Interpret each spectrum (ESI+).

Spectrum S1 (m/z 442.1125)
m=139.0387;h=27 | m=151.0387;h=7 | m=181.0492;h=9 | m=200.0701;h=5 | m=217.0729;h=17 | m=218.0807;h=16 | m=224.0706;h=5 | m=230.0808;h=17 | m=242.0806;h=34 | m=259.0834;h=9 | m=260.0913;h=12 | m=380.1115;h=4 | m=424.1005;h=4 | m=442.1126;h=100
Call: Probably not a sample metabolite as such: calcium adduct ion, CaC16H24N3O9+. Eluted at 3.4 min.

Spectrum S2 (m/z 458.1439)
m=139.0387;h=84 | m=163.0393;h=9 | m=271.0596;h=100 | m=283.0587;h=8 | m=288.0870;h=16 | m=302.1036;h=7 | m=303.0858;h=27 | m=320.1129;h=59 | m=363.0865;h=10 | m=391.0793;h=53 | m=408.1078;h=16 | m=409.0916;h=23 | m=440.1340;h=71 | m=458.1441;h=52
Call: Neutral losses: H2O to 440.1340. Formula candidates: C23H24NO9+, score 0.74; C21H25NNaO9+, score 0.22. Assuming C23H24NO9+: peaks explained: 440.1340 C23H22NO8+, 409.0916 C22H17O8+, 408.1078 C22H18NO7+, 391.0793 C22H15O7+, 363.0865 C21H15O6+, 320.1129 C16H18NO6+, 303.0858 C16H15O6+, 302.1036 C16H16NO5+, 288.0870 C15H14NO5+, 283.0587 C16H11O5+, 271.0596 C15H11O5+, 163.0393 C9H7O3+, 139.0387 C7H7O3+. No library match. Eluted at 3.5 min.

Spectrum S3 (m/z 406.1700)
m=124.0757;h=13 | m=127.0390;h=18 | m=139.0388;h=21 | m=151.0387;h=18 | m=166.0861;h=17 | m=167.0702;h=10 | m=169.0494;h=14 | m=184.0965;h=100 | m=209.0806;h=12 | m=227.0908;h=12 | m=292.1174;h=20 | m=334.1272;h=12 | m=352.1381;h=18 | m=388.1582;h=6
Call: Best ion formula, uncertain: C17H28NO10+. Eluted at 3.7 min.
Assigned peaks: m/z 124.0757 C7H10NO+; m/z 127.0390 C6H7O3+; m/z 139.0388 C7H7O3+; m/z 151.0387 C8H7O3+; m/z 166.0861 C9H12NO2+; m/z 167.0702 C9H11O3+; m/z 169.0494 C8H9O4+; m/z 184.0965 C9H14NO3+; m/z 209.0806 C11H13O4+; m/z 227.0908 C11H15O5+; m/z 292.1174 C15H18NO5+; m/z 334.1272 C17H20NO6+ (H8O4 lost); m/z 352.1381 C17H22NO7+ (3 H2O lost); m/z 388.1582 C17H26NO9+ (H2O lost)
Chance of each structure: 0.07 Epivogeloside, C=CC1C(OC2OC(CO)C(O)C(O)C2O)OC=C2C(=O)OC(OC)CC21 as [M+NH4]+; 0.07 CC(=O)OCC1OC(OCCCN)C(OC(C)=O)C(OC(C)=O)C1OC(C)=O as [M+H]+; 0.04 Geniposide, COC(=O)C1=COC(OC2OC(CO)C(O)C(O)C2O)C2C(CO)=CCC12 as [M+NH4]+; 0.82 none of these

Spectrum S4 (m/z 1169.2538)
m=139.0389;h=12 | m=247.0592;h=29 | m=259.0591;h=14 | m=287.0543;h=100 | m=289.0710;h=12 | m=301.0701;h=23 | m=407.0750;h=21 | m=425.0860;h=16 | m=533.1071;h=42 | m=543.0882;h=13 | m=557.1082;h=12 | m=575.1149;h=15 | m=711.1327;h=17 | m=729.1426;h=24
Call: Best ion formula, uncertain: C51H54NaO30+. Another ion of the same compound would help confirm this. Eluted at 3.9 min.
Assigned peaks: m/z 139.0389 C7H7O3+; m/z 289.0710 C15H13O6+

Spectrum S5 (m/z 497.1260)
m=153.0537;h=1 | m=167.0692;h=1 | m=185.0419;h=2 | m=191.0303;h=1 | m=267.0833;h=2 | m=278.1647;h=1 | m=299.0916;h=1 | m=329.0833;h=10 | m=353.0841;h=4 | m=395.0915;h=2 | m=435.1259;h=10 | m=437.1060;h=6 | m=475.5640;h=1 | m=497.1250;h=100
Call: Likely formula C20H26O13 ([M+Na]+, ion C20H26NaO13+). Eluted at 4.0 min.
Assigned peaks: m/z 153.0537 C8H9O3+; m/z 167.0692 C9H11O3+; m/z 185.0419 C6H10NaO5+; m/z 191.0303 C8H8NaO4+; m/z 267.0833 C11H16NaO6+; m/z 299.0916 C17H15O5+; m/z 329.0833 C12H18NaO9+; m/z 353.0841 C14H18NaO9+; m/z 435.1259 C19H24NaO10+ (CH2O3 lost); m/z 437.1060 C18H22NaO11+ (C2H4O2 lost); m/z 497.1250 C20H26NaO13+ precursor
Chance of each structure for C20H26O13 [M+Na]+: 0.18 COc1cc(C(=O)O)ccc1OC1OC(COC(=O)CC(C)(O)CC(=O)O)C(O)C(O)C1O (in silico); 0.82 none of these

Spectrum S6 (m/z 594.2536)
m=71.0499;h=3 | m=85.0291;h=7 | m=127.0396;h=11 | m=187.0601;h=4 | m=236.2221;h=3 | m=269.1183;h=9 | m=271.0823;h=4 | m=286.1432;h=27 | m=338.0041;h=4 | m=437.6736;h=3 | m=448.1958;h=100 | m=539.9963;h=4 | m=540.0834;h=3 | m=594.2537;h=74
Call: Neutral losses: C6H10O4 to 448.1958. By mass alone: 127.0396 C6H7O3+, 85.0291 C4H5O2+. No formula scored well. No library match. Eluted at 4.1 min.

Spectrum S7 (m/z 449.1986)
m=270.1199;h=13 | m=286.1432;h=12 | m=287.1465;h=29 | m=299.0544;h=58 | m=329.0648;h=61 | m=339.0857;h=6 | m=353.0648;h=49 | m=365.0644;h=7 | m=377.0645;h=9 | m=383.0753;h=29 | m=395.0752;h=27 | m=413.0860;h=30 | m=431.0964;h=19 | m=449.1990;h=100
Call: Best ion formula, uncertain: C23H30NO8+. The selected precursor is its M+1 isotope peak. Eluted at 4.1 min.

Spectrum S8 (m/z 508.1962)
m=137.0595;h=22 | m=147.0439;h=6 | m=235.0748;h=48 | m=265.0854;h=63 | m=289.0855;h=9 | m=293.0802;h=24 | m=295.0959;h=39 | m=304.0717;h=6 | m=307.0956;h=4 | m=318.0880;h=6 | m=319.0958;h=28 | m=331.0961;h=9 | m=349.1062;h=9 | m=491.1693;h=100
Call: Best ion formula, uncertain: C28H30NO8+. Eluted at 4.5 min.
Assigned peaks: m/z 137.0595 C8H9O2+; m/z 147.0439 C9H7O2+; m/z 235.0748 C16H11O2+; m/z 265.0854 C17H13O3+; m/z 289.0855 C19H13O3+; m/z 293.0802 C18H13O4+; m/z 295.0959 C18H15O4+; m/z 319.0958 C20H15O4+; m/z 331.0961 C21H15O4+; m/z 349.1062 C21H17O5+; m/z 491.1693 C28H27O8+ (NH3 lost)

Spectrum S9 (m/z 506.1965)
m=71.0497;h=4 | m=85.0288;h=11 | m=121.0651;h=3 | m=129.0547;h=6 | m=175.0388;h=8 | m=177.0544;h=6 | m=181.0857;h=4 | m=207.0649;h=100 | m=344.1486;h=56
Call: By mass alone: 85.0288 C4H5O2+. Formula candidates: C32H28NO5+, score 0.23. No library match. Eluted at 4.6 min.

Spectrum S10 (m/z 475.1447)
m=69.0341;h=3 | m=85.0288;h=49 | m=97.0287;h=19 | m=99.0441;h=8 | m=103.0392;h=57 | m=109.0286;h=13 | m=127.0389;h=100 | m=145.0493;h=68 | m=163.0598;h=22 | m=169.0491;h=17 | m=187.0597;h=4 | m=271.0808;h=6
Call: Likely formula C20H26O13 ([M+H]+, ion C20H27O13+). Eluted at 4.7 min.
Assigned peaks: m/z 85.0288 C4H5O2+; m/z 97.0287 C5H5O2+; m/z 99.0441 C5H7O2+; m/z 103.0392 C4H7O3+; m/z 109.0286 C6H5O2+; m/z 127.0389 C6H7O3+; m/z 145.0493 C6H9O4+; m/z 163.0598 C6H11O5+; m/z 169.0491 C8H9O4+; m/z 187.0597 C8H11O5+; m/z 271.0808 C12H15O7+

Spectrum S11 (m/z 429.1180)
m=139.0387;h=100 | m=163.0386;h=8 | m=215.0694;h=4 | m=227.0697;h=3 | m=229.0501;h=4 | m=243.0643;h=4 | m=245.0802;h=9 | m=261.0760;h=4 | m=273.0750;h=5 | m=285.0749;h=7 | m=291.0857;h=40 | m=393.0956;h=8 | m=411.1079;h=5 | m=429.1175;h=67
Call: Likely formula C22H20O9 ([M+H]+, ion C22H21O9+). Eluted at 4.7 min.
Assigned peaks: m/z 139.0387 C7H7O3+; m/z 163.0386 C9H7O3+; m/z 245.0802 C14H13O4+; m/z 273.0750 C15H13O5+; m/z 285.0749 C16H13O5+; m/z 291.0857 C15H15O6+; m/z 393.0956 C22H17O7+ (2 H2O lost); m/z 411.1079 C22H19O8+ (H2O lost); m/z 429.1175 C22H21O9+ precursor

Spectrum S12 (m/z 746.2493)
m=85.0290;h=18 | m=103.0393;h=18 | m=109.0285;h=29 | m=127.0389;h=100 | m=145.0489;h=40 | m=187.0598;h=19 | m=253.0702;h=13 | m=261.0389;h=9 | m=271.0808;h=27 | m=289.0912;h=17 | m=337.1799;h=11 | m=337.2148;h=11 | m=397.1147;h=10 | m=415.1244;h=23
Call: Best ion formula, uncertain: C32H44NO19+. Eluted at 4.8 min.
Assigned peaks: m/z 85.0290 C4H5O2+; m/z 103.0393 C4H7O3+; m/z 109.0285 C6H5O2+; m/z 127.0389 C6H7O3+; m/z 145.0489 C6H9O4+; m/z 187.0598 C8H11O5+; m/z 253.0702 C12H13O6+; m/z 261.0389 C13H9O6+; m/z 271.0808 C12H15O7+; m/z 289.0912 C12H17O8+; m/z 337.1799 C22H25O3+; m/z 337.2148 C23H29O2+; m/z 397.1147 C18H21O10+; m/z 415.1244 C18H23O11+

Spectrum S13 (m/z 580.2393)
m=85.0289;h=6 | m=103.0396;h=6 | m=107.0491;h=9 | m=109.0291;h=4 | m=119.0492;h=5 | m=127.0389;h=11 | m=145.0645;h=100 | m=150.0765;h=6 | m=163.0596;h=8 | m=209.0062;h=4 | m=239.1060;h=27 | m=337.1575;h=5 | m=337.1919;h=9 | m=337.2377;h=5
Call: Best ion formula, uncertain: C28H38NO12+. Eluted at 5.0 min.
Assigned peaks: m/z 85.0289 C4H5O2+; m/z 103.0396 C4H7O3+; m/z 107.0491 C7H7O+; m/z 119.0492 C8H7O+; m/z 127.0389 C6H7O3+; m/z 145.0645 C10H9O+; m/z 150.0765 C5H12NO4+; m/z 163.0596 C6H11O5+; m/z 239.1060 C16H15O2+; m/z 337.1575 C25H21O+; m/z 337.2377 C20H33O4+

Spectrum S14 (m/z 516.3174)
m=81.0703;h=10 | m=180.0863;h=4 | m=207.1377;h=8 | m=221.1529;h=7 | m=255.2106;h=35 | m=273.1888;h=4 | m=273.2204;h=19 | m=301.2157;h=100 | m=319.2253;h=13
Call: Likely formula C26H42O9 ([M+NH4]+, ion C26H46NO9+). Much of the strong signal is not assigned to this ion. Eluted at 5.1 min.

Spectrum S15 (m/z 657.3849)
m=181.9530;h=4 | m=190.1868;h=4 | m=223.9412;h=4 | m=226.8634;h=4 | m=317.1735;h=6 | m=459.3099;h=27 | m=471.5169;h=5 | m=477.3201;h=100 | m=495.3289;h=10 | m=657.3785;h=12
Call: Best ion formula, uncertain: C34H57O12+. Eluted at 5.1 min.
Assigned peaks: m/z 317.1735 C19H25O4+; m/z 459.3099 C28H43O5+; m/z 477.3201 C28H45O6+; m/z 495.3289 C28H47O7+; m/z 657.3785 C34H57O12+ precursor
Chance of each structure for C34H58O13 [M+H-H2O]+: 0.12 COC1(CCC(C)C(O)OC2OC(CO)C(O)C(O)C2O)OC2CC3C4CCC5(O)C(O)C(O)CC(O)C5(C)C4CCC3(C)C2C1C; 0.88 none of these

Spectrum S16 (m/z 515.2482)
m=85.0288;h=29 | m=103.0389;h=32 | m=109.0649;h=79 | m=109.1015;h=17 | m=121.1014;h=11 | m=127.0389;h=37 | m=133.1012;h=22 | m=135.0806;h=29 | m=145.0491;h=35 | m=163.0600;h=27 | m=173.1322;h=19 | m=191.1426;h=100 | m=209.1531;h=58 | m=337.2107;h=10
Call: Likely formula C25H38O11 ([M+H]+, ion C25H39O11+). Eluted at 5.1 min.
Assigned peaks: m/z 85.0288 C4H5O2+; m/z 103.0389 C4H7O3+; m/z 109.0649 C7H9O+; m/z 109.1015 C8H13+; m/z 121.1014 C9H13+; m/z 127.0389 C6H7O3+; m/z 133.1012 C10H13+; m/z 135.0806 C9H11O+; m/z 145.0491 C6H9O4+; m/z 163.0600 C6H11O5+; m/z 173.1322 C13H17+; m/z 191.1426 C13H19O+; m/z 209.1531 C13H21O2+
Chance of each structure for C25H38O11 [M+H]+: 0.11 CC1=CC(=O)CC(C)(C)C1C=CC(C)OC1OC(CO)C(O)C(OC(=O)CC(C)(O)CC(=O)O)C1O (in silico); 0.04 CC1=CC(=O)CC(C)(C)C1C=CC(C)OC1OC(COC(=O)CC(C)(O)CC(=O)O)C(O)C(O)C1O (in silico); 0.85 none of these

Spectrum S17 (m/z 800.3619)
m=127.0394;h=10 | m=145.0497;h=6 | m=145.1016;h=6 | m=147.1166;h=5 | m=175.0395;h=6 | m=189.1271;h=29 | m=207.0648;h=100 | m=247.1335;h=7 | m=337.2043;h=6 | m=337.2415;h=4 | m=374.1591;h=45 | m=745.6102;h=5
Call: By mass alone: 147.1166 C11H15+, 145.1016 C11H13+, 127.0394 C6H7O3+. No formula scored well. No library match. Eluted at 5.2 min.

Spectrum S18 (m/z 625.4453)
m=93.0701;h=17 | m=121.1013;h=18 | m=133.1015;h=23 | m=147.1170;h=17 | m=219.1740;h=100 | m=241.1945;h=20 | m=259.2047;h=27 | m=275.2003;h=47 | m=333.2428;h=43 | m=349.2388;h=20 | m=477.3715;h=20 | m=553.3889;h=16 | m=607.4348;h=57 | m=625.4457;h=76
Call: Best ion formula, uncertain: C39H61O6+. Eluted at 7.4 min.
Assigned peaks: m/z 93.0701 C7H9+; m/z 121.1013 C9H13+; m/z 133.1015 C10H13+; m/z 147.1170 C11H15+; m/z 219.1740 C15H23O+; m/z 241.1945 C18H25+; m/z 259.2047 C18H27O+; m/z 275.2003 C18H27O2+; m/z 333.2428 C21H33O3+; m/z 349.2388 C21H33O4+; m/z 477.3715 C33H49O2+; m/z 553.3889 C35H53O5+ (C4H8O lost); m/z 607.4348 C39H59O5+ (H2O lost); m/z 625.4457 C39H61O6+ precursor

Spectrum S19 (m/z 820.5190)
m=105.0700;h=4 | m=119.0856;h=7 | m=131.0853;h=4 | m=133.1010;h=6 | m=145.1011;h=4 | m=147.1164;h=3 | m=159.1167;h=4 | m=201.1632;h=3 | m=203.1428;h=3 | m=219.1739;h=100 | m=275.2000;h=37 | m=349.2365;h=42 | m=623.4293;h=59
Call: Likely formula C45H70O12 ([M+NH4]+, ion C45H74NO12+). Eluted at 7.6 min.
Assigned peaks: m/z 119.0856 C9H11+; m/z 133.1010 C10H13+; m/z 219.1739 C15H23O+; m/z 275.2000 C18H27O2+; m/z 349.2365 C21H33O4+; m/z 623.4293 C39H59O6+
Chance of each structure for C45H70O12 [M+NH4]+: 0.43 arabidopside B, CCC=CCC1C(=O)C=CC1CCCCCCCC(=O)OCC(COC1OC(CO)C(O)C(O)C1O)OC(=O)CCCCCCCC1C=CC(=O)C1CC=CCC; 0.57 none of these

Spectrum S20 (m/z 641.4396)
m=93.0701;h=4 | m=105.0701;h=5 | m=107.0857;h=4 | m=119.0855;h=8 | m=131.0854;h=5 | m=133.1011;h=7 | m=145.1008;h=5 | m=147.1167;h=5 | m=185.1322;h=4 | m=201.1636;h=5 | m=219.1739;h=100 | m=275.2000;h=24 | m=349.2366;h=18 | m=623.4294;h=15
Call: Best ion formula, uncertain: C37H62NaO7+. Another ion of the same compound would help confirm this. Eluted at 7.7 min.
Assigned peaks: m/z 93.0701 C7H9+; m/z 105.0701 C8H9+; m/z 119.0855 C9H11+; m/z 131.0854 C10H11+; m/z 133.1011 C10H13+; m/z 145.1008 C11H13+; m/z 147.1167 C11H15+; m/z 201.1636 C15H21+; m/z 219.1739 C15H23O+; m/z 275.2000 C18H27O2+; m/z 623.4294 C37H60NaO6+ (H2O lost)

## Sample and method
Species: Laurus nobilis
Mass spectrometer: Orbitrap Fusion
Sample: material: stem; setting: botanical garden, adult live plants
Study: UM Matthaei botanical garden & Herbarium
Tags: Plant peptides
Accession: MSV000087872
